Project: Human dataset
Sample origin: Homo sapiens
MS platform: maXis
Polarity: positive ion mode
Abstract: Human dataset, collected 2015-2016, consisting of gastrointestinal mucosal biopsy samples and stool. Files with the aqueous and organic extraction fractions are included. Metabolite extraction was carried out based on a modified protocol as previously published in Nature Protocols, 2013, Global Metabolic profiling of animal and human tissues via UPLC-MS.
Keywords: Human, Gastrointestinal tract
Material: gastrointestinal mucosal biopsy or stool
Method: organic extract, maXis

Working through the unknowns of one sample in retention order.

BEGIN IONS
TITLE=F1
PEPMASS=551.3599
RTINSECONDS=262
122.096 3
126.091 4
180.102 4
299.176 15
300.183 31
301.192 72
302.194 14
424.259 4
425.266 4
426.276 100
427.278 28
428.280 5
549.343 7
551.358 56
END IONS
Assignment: Best ion formula, uncertain: C32H47N4O4+. Confidence 0.50.
Peak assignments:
  551.358 precursor
  425.266 C27H37O4+
  301.192 C18H25N2O2+
  299.176 C18H23N2O2+
  126.091 C7H12NO+

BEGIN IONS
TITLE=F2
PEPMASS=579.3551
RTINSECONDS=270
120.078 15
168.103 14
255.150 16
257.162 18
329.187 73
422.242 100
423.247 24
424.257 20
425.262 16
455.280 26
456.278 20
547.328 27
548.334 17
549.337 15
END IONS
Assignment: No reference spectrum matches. Formula: undetermined. Losses from the precursor: CH4O to 547.328.

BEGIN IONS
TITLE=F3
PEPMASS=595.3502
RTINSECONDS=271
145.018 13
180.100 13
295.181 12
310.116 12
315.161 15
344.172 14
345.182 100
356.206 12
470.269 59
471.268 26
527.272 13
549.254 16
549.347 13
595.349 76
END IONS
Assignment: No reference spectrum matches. Formula: undetermined. Losses from the precursor: CH2O2 to 549.347.

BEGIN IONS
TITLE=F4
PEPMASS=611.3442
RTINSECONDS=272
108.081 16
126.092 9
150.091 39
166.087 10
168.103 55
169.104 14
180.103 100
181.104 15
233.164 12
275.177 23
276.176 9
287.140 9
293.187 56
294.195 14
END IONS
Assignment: Likely formula C33H46N4O7 ([M+H]+, ion C33H47N4O7+). Confidence 0.81.
Peak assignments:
  294.195 C19H24N3+
  293.187 C16H25N2O3+
  287.140 C16H19N2O3+
  276.176 C20H22N+
  233.164 C14H21N2O+
  180.103 C10H14NO2+
  168.103 C9H14NO2+
  166.087 C9H12NO2+
  150.091 C9H12NO+
  126.092 C7H12NO+
  108.081 C7H10N+

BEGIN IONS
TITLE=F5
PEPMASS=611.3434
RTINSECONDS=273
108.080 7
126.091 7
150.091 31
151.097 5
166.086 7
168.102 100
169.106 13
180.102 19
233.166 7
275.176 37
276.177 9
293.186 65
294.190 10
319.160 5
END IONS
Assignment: Best ion formula, uncertain: C33H47N4O7+. Class: Tetrapyrroles and derivatives. Confidence 0.85.
Peak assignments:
  319.160 C12H23N4O6+
  293.186 C16H25N2O3+
  275.176 C16H23N2O2+
  233.166 C14H21N2O+
  180.102 C10H14NO2+
  168.102 C9H14NO2+
  166.086 C9H12NO2+
  150.091 C9H12NO+
  126.091 C7H12NO+
  108.080 C7H10N+

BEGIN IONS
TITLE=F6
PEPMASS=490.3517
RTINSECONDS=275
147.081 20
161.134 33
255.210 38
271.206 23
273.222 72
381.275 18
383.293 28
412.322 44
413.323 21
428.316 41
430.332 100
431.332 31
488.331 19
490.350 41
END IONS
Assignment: Likely formula C29H47NO5 ([M+H]+, ion C29H48NO5+). Confidence 0.86.
Peak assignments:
  490.350 precursor
  430.332 C27H44NO3+
  428.316 C27H42NO3+
  412.322 C27H42NO2+
  383.293 C26H39O2+
  381.275 C26H37O2+
  273.222 C19H29O+
  271.206 C19H27O+
  255.210 C19H27+
  147.081 C10H11O+
Chance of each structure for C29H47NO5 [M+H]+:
  0.10 CC(=O)OC1CC(CO)CNC12OC1CC3C4CCC5CC(O)CCC5(C)C4CCC3(C)C1C2C (in silico)
  0.03 CC(=O)OC1CCC2(C)C(CCC3C2CCC2(C)C3CC3OC4(NCC(CO)CC4O)C(C)C32)C1 (in silico)
  0.87 other

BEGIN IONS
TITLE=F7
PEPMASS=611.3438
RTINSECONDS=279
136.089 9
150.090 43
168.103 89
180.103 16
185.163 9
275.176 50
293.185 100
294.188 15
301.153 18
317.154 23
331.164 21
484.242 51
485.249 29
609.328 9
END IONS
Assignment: Likely formula C33H46N4O7 ([M+H]+, ion C33H47N4O7+). A better scan would help confirm this. Confidence 0.79.
Peak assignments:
  485.249 C28H37O7+
  484.242 C26H34N3O6+
  331.164 C18H23N2O4+
  317.154 C22H21O2+
  301.153 C17H21N2O3+
  293.185 C16H25N2O3+
  275.176 C16H23N2O2+
  168.103 C9H14NO2+

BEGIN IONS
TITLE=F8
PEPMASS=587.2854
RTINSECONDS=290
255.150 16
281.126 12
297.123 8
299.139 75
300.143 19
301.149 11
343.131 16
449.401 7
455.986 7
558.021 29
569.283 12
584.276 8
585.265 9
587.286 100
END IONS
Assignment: Best ion formula, uncertain: C33H39N4O6+. Confidence 0.54.
Peak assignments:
  587.286 precursor
  301.149 C12H21N4O5+
  299.139 C17H19N2O3+
  297.123 C17H17N2O3+
  255.150 C16H19N2O+

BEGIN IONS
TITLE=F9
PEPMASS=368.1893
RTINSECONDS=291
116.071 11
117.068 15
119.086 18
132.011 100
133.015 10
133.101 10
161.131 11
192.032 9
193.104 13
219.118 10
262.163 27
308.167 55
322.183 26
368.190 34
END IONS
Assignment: Likely formula C19H29NO4S ([M+H]+, ion C19H30NO4S+). Confidence 0.87.
Peak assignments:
  368.190 precursor
  322.183 C18H28NO2S+
  308.167 C17H26NO2S+
  262.163 C16H24NS+
  193.104 C12H17S+
  192.032 C6H10NO4S+
  161.131 C12H17+
  133.101 C10H13+
  132.011 C4H6NO2S+
  119.086 C9H11+
  116.071 C5H10NO2+

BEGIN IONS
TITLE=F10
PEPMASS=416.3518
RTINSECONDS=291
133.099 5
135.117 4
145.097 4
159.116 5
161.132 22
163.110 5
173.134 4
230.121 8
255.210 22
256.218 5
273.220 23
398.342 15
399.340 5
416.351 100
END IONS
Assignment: Tentatively Tomatidine, CC1CCC2(NC1)OC1CC3C4CCC5CC(O)CCC5(C)C4CCC3(C)C1C2C (C27H45NO2, [M+H]+). Confidence 0.58.
Peak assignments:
  416.351 precursor
  398.342 C27H44NO+
  273.220 C19H29O+
  255.210 C19H27+
  163.110 C11H15O+
  161.132 C12H17+
  159.116 C12H15+
  135.117 C10H15+
Chance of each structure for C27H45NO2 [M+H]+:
  0.58 Tomatidine, CC1CCC2(NC1)OC1CC3C4CCC5CC(O)CCC5(C)C4CCC3(C)C1C2C
  0.42 other

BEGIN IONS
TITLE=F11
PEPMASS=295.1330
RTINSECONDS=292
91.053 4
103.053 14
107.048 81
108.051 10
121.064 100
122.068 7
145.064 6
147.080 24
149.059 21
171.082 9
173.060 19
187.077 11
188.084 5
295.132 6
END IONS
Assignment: Likely formula C19H18O3 ([M+H]+, ion C19H19O3+). Confidence 0.73.
Peak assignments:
  295.132 precursor
  173.060 C11H9O2+
  149.059 C9H9O2+
  147.080 C10H11O+
  145.064 C10H9O+
  121.064 C8H9O+
  107.048 C7H7O+
  103.053 C8H7+

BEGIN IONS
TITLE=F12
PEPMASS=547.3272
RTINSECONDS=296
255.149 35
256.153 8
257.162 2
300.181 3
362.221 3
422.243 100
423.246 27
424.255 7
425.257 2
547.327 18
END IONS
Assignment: Likely formula C32H42N4O4 ([M+H]+, ion C32H43N4O4+). Class: Tetrapyrroles and derivatives. Confidence 0.80.
Peak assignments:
  547.327 precursor
  255.149 C16H19N2O+

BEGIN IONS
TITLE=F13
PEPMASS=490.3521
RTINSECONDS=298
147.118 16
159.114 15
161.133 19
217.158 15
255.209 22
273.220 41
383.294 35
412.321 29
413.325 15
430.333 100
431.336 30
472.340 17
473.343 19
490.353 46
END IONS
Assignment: Likely formula C29H47NO5 ([M+H]+, ion C29H48NO5+). Confidence 0.89.
Peak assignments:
  490.353 precursor
  472.340 C29H46NO4+
  430.333 C27H44NO3+
  413.325 C24H45O5+
  412.321 C27H42NO2+
  383.294 C26H39O2+
  273.220 C19H29O+
  255.209 C19H27+
  217.158 C15H21O+
  161.133 C12H17+
  147.118 C11H15+
Chance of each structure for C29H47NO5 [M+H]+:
  0.15 CC(=O)OC1CC(CO)CNC12OC1CC3C4CCC5CC(O)CCC5(C)C4CCC3(C)C1C2C (in silico)
  0.03 CC(=O)OC1CCC2(C)C(CCC3C2CCC2(C)C3CC3OC4(NCC(CO)CC4O)C(C)C32)C1 (in silico)
  0.82 other

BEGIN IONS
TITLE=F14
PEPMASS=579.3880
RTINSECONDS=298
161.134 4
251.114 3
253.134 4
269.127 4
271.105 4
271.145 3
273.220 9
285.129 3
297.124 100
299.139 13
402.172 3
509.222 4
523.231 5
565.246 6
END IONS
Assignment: Tentatively Timosaponin a1, CC1CCC2(OC1)OC1CC3C4CCC5CC(OC6OC(CO)C(O)C(O)C6O)CCC5(C)C4CCC3(C)C1C2C or a related isomer (C33H54O8, [M+H]+). A better scan would help confirm this. Confidence 0.66.
Peak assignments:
  297.124 C22H17O+
  273.220 C19H29O+
Chance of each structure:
  0.18 Timosaponin a1, CC1CCC2(OC1)OC1CC3C4CCC5CC(OC6OC(CO)C(O)C(O)C6O)CCC5(C)C4CCC3(C)C1C2C as [M+H]+
  0.06 Asparagoside B, CC(CCC1(O)OC2CC3C4CCC5CC(O)CCC5(C)C4CCC3(C)C2C1C)COC1OC(CO)C(O)C(O)C1O as [M+H-H2O]+
  0.76 other

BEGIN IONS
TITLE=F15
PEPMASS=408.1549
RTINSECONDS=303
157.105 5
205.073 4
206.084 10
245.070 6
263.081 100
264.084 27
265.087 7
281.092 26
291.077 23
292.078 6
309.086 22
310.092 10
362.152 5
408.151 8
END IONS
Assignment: Likely formula C22H21N3O5 ([M+H]+, ion C22H22N3O5+). Confidence 0.83.
Peak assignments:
  408.151 precursor
  362.152 C21H20N3O3+
  309.086 C17H13N2O4+
  291.077 C17H11N2O3+
  281.092 C16H13N2O3+
  263.081 C16H11N2O2+
  245.070 C16H9N2O+
Chance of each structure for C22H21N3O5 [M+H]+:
  0.21 CC(C)C(NC(=O)c1cc2c([nH]c3ccccc32)c(-c2ccc(CO)o2)n1)C(=O)O (in silico)
  0.79 other

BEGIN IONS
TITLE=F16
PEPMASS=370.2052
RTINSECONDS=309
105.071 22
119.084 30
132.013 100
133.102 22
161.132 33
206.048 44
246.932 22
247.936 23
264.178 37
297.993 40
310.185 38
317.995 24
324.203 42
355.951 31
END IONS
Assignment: Best ion formula, uncertain: C19H32NO4S+.

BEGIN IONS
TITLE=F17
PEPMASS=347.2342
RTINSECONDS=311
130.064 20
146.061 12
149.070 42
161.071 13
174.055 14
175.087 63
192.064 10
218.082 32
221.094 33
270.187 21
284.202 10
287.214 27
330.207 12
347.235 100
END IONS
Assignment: Likely formula C20H30N2O3 ([M+H]+, ion C20H31N2O3+). A better scan would help confirm this. Confidence 0.84.
Peak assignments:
  347.235 precursor
  330.207 C20H28NO3+
  287.214 C18H27N2O+
  284.202 C19H26NO+
  221.094 C11H13N2O3+
  218.082 C12H12NO3+
  192.064 C10H10NO3+
  175.087 C10H11N2O+
  174.055 C10H8NO2+
  161.071 C9H9N2O+
  149.070 C8H9N2O+
  130.064 C9H8N+

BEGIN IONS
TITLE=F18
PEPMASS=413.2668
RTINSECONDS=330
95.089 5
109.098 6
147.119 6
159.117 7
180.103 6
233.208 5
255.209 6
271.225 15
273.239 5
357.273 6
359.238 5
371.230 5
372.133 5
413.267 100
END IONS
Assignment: Ion formula C24H38NaO4+; adduct and structure open. Another ion of the same compound would help confirm this.

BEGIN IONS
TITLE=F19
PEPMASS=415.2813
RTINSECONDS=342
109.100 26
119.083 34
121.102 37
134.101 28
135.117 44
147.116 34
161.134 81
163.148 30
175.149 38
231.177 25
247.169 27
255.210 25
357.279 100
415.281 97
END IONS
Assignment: Likely formula C24H40O4 ([M+Na]+, ion C24H40NaO4+). Confidence 0.98.
Peak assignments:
  415.281 precursor
  247.169 C16H23O2+
  175.149 C13H19+
  163.148 C12H19+
  161.134 C12H17+
  147.116 C11H15+
  135.117 C10H15+
  121.102 C9H13+
  109.100 C8H13+
Chance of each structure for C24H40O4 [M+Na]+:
  0.07 1beta,3alpha-Dihydroxy-5beta-cholan-24-oic Acid, CC(CCC(=O)O)C1CCC2C3CCC4CC(O)CC(O)C4(C)C3CCC12C
  0.07 CC(CCC(=O)O)C1CCC2C3CCC4CC(O)CCC4(C)C3C(O)CC12C
  0.06 11beta,12beta-Dihydroxy-5beta-cholan-24-oic Acid, CC(CCC(=O)O)C1CCC2C3CCC4CCCCC4(C)C3C(O)C(O)C12C
  0.05 Deoxycholic acid, CC(CCC(=O)O)C1CCC2C3CCC4CC(O)CCC4(C)C3CC(O)C12C
  0.04 Avideoxycholic acid, CC(CCC(=O)O)C1C(O)CC2C3CCC4CC(O)CCC4(C)C3CCC21C
  0.71 other

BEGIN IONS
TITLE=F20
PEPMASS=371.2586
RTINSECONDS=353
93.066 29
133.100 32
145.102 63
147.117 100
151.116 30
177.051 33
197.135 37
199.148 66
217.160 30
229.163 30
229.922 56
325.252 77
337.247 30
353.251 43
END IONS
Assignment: Ion formula C24H35O3+; adduct and structure open.

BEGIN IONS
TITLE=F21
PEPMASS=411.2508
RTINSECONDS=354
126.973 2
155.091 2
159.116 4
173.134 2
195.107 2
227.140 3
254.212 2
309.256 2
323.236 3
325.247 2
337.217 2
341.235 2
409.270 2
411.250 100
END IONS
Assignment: Ion formula C24H36NaO4+; adduct and structure open. Another ion of the same compound would help confirm this.

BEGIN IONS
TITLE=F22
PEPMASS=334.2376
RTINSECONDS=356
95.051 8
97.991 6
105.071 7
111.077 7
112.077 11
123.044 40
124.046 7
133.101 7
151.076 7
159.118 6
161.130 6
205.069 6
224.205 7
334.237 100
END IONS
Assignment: Best ion formula, uncertain: C20H32NO3+.

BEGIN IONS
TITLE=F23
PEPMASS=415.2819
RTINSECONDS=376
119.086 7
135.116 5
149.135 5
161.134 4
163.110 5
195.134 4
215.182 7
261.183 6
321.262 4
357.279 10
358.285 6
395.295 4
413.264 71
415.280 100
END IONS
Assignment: Ion formula C24H40NaO4+; adduct and structure open.

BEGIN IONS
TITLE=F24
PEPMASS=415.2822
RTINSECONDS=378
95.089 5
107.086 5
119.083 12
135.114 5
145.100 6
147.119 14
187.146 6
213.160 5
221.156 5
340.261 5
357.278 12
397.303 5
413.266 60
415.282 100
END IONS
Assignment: Best ion formula, uncertain: C24H40NaO4+.

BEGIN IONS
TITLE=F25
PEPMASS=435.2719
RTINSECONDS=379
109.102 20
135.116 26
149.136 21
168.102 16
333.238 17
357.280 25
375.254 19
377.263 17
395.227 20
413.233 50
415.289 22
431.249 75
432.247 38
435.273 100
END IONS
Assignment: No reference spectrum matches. Formula: undetermined. Small ions: 109.102 C8H13+.

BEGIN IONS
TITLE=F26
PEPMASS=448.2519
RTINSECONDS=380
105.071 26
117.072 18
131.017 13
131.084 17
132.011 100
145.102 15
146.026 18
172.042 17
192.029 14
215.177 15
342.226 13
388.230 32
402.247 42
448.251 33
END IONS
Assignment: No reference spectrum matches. Formula: undetermined. Losses from the precursor: CH2O2 to 402.247, C2H4O2 to 388.230. Small ions: 145.102 C11H13+.

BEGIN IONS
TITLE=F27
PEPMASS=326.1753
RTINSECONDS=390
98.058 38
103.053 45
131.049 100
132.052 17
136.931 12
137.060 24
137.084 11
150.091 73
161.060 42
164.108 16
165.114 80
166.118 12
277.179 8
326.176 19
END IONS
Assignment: Tentatively O=C(C=CC=CCCC=Cc1ccc2c(c1)OCO2)N1CCCC1 or a related isomer (C20H23NO3, [M+H]+). Confidence 0.52.
Peak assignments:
  326.176 precursor
  164.108 C10H14NO+
  161.060 C10H9O2+
  150.091 C9H12NO+
  137.060 C8H9O2+
  131.049 C9H7O+
  103.053 C8H7+
Chance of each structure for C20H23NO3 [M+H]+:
  0.36 O=C(C=CC=CCCC=Cc1ccc2c(c1)OCO2)N1CCCC1
  0.64 other

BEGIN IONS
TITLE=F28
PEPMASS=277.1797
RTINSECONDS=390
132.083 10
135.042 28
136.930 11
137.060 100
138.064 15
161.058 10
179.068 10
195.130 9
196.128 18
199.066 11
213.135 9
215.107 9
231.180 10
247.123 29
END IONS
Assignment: Tentatively shogaol, CCCCCC=CC(=O)CCc1ccc(O)c(OC)c1 or a related isomer (C17H24O3, [M+H]+).

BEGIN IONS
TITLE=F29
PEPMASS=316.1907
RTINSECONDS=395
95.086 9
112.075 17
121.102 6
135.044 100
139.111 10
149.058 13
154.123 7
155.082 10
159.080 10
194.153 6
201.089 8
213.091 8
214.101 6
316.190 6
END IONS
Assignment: Likely piperettine, O=C(CCCCC=Cc1ccc2c(c1)OCO2)N1CCCCC1 (C19H25NO3, [M+H]+). Class: Benzodioxoles. Confidence 0.74.
Peak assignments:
  316.190 precursor
  213.091 C14H13O2+
  201.089 C13H13O2+
  194.153 C12H20NO+
  159.080 C11H11O+
  154.123 C9H16NO+
  139.111 C9H15O+
  135.044 C8H7O2+
  121.102 C9H13+
  112.075 C6H10NO+
  95.086 C7H11+
Chance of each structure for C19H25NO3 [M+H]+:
  0.74 piperettine, O=C(CCCCC=Cc1ccc2c(c1)OCO2)N1CCCCC1
  0.26 other
